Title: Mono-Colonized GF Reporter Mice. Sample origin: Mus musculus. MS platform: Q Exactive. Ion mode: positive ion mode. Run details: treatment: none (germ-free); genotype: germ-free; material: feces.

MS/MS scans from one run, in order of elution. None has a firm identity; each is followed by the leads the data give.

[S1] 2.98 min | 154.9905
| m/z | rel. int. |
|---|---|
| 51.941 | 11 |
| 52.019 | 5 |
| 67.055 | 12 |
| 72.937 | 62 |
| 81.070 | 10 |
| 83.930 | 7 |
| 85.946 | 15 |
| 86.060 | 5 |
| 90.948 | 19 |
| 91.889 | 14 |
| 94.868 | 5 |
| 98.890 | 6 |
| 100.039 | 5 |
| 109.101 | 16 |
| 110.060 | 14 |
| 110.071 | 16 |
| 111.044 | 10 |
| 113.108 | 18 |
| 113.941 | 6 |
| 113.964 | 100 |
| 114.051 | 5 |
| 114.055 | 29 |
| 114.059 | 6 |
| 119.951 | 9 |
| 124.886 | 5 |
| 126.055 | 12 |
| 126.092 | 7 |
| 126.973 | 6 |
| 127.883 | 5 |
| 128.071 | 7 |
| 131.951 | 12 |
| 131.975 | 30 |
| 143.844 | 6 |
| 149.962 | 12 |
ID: Probably not a sample metabolite as such: iron adduct ion, FeC4H7N2O+. This scan alone may not settle the call. Estimated probability 0.95.

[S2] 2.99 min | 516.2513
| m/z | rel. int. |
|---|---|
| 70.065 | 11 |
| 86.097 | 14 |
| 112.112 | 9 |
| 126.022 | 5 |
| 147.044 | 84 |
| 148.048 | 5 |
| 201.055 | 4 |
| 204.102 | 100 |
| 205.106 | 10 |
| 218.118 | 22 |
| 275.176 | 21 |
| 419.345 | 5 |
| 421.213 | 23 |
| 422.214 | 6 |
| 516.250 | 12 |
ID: Low-mass fragments fit 112.112 C7H14N+, 86.097 C5H12N+, 70.065 C4H8N+.

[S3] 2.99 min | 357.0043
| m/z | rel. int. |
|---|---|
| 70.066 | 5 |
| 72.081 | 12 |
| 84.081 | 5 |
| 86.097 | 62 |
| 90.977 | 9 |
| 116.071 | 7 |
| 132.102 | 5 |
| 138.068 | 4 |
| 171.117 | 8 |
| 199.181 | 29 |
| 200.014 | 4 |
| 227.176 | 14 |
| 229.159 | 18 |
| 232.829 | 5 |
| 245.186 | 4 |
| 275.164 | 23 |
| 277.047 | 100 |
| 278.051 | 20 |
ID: Neutral losses: SO3 to 277.047. Low-mass fragments fit 132.102 C6H14NO2+, 116.071 C5H10NO2+, 86.097 C5H12N+, 84.081 C5H10N+, 72.081 C4H10N+. Possible markers: 86.097 (leucine or isoleucine immonium).

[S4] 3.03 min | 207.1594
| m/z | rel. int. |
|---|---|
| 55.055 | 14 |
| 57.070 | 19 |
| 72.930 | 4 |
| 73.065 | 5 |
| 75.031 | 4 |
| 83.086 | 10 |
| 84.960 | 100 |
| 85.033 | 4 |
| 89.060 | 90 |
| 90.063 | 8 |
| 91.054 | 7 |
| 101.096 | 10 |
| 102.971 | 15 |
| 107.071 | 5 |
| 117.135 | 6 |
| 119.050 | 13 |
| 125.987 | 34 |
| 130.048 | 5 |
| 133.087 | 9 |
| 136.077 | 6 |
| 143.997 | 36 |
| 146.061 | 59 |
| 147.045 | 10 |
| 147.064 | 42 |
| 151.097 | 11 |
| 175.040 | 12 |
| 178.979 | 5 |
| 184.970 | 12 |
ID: The ion is C10H23O4+. Some main peaks are unassigned, so the spectrum may be mixed.

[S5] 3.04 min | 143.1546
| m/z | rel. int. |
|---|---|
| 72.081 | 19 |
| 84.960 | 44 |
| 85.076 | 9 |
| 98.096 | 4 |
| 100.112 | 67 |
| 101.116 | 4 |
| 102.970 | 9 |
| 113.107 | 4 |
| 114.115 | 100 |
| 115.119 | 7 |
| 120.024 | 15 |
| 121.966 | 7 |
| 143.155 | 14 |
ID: Ion C8H19N2+, likely [M+H]+ of C8H18N2; structure open. Estimated probability 0.74.
Assigned peaks: m/z 72.081 C4H10N+ (loss of C4H9N); m/z 85.076 C4H9N2+ (loss of C4H10); m/z 98.096 C6H12N+ (loss of C2H7N); m/z 100.112 C6H14N+ (loss of C2H5N); m/z 113.107 C6H13N2+ (loss of C2H6); m/z 143.155 precursor

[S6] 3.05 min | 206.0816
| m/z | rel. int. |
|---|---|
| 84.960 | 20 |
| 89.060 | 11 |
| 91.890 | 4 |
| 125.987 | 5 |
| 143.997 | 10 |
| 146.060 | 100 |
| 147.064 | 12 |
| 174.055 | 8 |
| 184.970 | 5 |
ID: Probably not a sample metabolite as such: calcium adduct ion, CaC5H16N3O3+. Estimated probability 0.82.

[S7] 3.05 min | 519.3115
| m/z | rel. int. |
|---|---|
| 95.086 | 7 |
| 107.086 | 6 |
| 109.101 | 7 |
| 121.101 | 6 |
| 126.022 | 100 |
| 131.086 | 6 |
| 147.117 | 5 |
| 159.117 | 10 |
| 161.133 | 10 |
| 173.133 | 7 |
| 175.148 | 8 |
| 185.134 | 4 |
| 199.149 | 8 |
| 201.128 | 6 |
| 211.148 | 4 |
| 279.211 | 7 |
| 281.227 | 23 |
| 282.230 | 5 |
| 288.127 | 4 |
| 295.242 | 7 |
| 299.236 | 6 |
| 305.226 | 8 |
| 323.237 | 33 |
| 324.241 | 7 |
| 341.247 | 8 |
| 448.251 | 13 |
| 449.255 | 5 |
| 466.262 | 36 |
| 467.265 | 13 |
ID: Ion C25H47N2O7S+, likely [M+NH4]+ of C25H43NO7S; structure open. Class: Steroids and steroid derivatives. Estimated probability 0.74.
Assigned peaks: m/z 95.086 C7H11+; m/z 107.086 C8H11+; m/z 109.101 C8H13+; m/z 121.101 C9H13+; m/z 126.022 C2H8NO3S+; m/z 131.086 C10H11+; m/z 147.117 C11H15+; m/z 159.117 C12H15+; m/z 161.133 C12H17+; m/z 173.133 C13H17+; m/z 175.148 C13H19+; m/z 185.134 C14H17+; m/z 199.149 C15H19+; m/z 201.128 C14H17O+; m/z 211.148 C16H19+; m/z 281.227 C21H29+; m/z 288.127 C13H22NO4S+; m/z 295.242 C22H31+; m/z 341.247 C23H33O2+; m/z 448.251 C25H38NO4S+ (loss of H9NO3); m/z 466.262 C25H40NO5S+ (loss of 2 H2O + NH3)
Candidates for C25H43NO7S [M+NH4]+, with the chance of each: CC(CC(=O)NCCS(=O)(=O)O)C1CCC2C3C(O)C(O)C4CC(O)CCC4(C)C3CCC12C (in silico) (10%); CC(CC(=O)NCCS(=O)(=O)O)C1CCC2C3C(O)CC4CC(O)CCC4(C)C3CC(O)C12C (8%); other (82%)

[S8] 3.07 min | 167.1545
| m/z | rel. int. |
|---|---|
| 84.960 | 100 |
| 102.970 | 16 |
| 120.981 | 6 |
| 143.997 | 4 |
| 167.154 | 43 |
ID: Ion formula probably C10H19N2+. The call may need more than this one scan. Some main peaks are unassigned, so the spectrum may be mixed.

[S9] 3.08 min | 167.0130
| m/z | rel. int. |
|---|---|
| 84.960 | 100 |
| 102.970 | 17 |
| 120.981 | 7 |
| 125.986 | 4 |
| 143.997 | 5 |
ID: Likely inorganic or metal-containing ion. Estimated probability 0.80.

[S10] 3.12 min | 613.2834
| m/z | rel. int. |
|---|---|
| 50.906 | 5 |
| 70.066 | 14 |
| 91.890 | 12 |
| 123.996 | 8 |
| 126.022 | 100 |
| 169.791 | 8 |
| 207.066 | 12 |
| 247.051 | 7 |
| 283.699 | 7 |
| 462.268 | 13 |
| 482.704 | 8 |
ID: Ion formula probably C26H49N2O10S2+. Estimated probability 0.59.
Assigned peaks: m/z 70.066 C4H8N+; m/z 126.022 C2H8NO3S+; m/z 207.066 C11H11O4+
Candidates for C26H45NO10S2 [M+NH4]+, with the chance of each: 3-Sulfocholyltaurine, CC(CCC(=O)NCCS(=O)(=O)O)C1CCC2C3C(O)CC4CC(OS(=O)(=O)O)CCC4(C)C3CC(O)C12C (13%); other (87%)

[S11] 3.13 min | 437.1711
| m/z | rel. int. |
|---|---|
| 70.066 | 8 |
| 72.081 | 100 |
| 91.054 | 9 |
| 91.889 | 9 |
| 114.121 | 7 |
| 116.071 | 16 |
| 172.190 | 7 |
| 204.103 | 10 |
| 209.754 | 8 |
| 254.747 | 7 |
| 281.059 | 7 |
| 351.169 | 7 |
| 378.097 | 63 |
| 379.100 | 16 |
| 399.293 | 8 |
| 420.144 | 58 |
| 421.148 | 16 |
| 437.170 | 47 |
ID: Ion formula probably C24H25N2O6+. Estimated probability 0.82.
Assigned peaks: m/z 70.066 C4H8N+; m/z 72.081 C4H10N+; m/z 91.054 C7H7+; m/z 116.071 C5H10NO2+; m/z 204.103 C12H14NO2+; m/z 378.097 C21H16NO6+ (loss of C3H9N); m/z 420.144 C24H22NO6+ (loss of NH3); m/z 437.170 precursor

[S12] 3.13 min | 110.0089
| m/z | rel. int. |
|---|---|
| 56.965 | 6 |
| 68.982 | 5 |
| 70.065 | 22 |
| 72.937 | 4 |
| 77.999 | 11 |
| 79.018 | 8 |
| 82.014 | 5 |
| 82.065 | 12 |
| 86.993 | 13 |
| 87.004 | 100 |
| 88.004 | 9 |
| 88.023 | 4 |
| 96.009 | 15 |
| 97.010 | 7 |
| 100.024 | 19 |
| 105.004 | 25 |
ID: Probably not a sample metabolite as such: magnesium adduct ion, MgC3H4NO2+. Estimated probability 0.94.

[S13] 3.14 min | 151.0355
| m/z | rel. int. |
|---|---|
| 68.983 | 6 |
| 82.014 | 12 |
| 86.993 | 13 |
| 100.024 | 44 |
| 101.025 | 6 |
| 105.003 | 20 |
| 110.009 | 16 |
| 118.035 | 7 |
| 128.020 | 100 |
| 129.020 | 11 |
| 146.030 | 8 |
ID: Probably not a sample metabolite as such: magnesium adduct ion, MgC5H7N2O2+. Estimated probability 0.79.

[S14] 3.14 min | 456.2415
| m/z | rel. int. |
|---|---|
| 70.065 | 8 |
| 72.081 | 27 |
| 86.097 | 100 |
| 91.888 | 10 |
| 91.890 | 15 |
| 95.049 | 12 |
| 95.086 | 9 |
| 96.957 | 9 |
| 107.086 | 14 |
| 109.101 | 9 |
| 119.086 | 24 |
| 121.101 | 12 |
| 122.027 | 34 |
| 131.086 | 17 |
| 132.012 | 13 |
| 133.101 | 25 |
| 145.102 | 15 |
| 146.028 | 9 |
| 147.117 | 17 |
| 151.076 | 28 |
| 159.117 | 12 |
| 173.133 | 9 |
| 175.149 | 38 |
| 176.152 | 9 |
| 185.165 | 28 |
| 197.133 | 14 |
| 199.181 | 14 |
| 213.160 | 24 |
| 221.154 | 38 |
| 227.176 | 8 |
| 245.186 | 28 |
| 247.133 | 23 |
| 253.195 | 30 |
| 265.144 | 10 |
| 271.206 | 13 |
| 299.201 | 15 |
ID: Low-mass fragments fit 173.133 C13H17+, 159.117 C12H15+, 147.117 C11H15+, 145.102 C11H13+, 133.101 C10H13+, 131.086 C10H11+, 121.101 C9H13+, 119.086 C9H11+, 109.101 C8H13+, 107.086 C8H11+, 95.086 C7H11+, 95.049 C6H7O+, 86.097 C5H12N+, 72.081 C4H10N+, 70.065 C4H8N+. Possible markers: 86.097 (leucine or isoleucine immonium).

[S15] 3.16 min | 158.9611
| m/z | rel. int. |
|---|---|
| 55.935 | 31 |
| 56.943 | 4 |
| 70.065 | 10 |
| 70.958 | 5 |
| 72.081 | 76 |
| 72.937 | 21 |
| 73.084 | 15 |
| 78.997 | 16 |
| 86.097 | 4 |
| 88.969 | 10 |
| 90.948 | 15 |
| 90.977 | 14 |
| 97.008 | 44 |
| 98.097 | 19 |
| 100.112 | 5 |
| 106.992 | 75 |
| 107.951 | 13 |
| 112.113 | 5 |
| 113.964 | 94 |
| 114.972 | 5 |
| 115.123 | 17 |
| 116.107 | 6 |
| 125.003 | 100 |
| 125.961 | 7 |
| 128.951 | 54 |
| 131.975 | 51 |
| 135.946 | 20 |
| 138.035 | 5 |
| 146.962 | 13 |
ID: Likely inorganic or metal-containing ion. Estimated probability 0.80.

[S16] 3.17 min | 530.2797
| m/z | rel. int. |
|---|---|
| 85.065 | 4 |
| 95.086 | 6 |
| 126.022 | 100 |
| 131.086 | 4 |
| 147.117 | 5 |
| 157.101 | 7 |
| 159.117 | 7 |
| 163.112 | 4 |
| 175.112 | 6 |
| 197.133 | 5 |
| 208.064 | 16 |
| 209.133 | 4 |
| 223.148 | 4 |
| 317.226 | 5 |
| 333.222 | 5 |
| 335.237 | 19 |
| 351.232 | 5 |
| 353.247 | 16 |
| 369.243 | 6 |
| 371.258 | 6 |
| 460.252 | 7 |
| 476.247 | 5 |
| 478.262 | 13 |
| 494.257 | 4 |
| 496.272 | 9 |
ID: Ion formula probably C26H44NO8S+. Class: Steroids and steroid derivatives. Estimated probability 0.63.
Assigned peaks: m/z 85.065 C5H9O+; m/z 95.086 C7H11+; m/z 126.022 C2H8NO3S+; m/z 131.086 C10H11+; m/z 147.117 C11H15+; m/z 157.101 C12H13+; m/z 159.117 C12H15+; m/z 163.112 C11H15O+; m/z 175.112 C12H15O+; m/z 197.133 C15H17+; m/z 208.064 C7H14NO4S+; m/z 209.133 C16H17+; m/z 223.148 C17H19+; m/z 317.226 C24H29+; m/z 333.222 C24H29O+; m/z 335.237 C24H31O+; m/z 351.232 C24H31O2+; m/z 353.247 C24H33O2+; m/z 369.243 C24H33O3+; m/z 371.258 C24H35O3+; m/z 476.247 C26H38NO5S+ (loss of 3 H2O); m/z 494.257 C26H40NO6S+ (loss of 2 H2O)
